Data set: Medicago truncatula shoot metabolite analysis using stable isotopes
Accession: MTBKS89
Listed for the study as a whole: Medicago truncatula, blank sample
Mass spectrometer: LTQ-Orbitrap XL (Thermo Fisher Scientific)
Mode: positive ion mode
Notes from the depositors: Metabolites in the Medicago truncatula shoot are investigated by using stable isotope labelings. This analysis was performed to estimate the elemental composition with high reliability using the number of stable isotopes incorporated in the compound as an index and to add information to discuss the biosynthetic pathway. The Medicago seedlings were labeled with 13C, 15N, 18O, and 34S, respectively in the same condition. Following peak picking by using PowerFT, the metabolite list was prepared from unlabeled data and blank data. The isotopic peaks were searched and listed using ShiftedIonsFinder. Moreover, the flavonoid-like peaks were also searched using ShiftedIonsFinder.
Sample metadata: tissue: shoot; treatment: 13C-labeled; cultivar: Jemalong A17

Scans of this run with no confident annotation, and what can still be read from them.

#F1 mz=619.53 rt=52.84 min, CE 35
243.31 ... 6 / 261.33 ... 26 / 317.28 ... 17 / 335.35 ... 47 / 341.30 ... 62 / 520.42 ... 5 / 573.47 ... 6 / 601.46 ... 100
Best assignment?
Ion formula probably C39H71O5+. This spectrum alone may not be enough to confirm it.

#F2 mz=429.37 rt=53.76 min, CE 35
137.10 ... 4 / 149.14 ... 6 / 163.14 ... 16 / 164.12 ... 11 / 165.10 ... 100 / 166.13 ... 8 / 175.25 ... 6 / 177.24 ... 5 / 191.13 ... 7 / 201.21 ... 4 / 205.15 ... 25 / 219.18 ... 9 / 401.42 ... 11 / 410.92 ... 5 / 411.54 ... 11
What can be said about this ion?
Ion formula probably C29H49O2+. This spectrum alone may not be enough to confirm it.

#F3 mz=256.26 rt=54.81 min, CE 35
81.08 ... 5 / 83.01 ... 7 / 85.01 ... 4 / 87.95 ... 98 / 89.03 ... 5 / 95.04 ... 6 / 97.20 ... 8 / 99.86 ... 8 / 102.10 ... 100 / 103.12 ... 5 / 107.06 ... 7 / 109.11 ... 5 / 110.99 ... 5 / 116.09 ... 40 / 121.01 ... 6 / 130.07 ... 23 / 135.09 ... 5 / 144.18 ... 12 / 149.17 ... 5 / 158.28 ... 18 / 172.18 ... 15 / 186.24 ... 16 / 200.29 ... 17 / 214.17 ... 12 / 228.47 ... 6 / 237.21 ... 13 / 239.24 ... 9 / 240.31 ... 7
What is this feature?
Ion formula probably C16H34NO+. This spectrum alone may not be enough to confirm it.
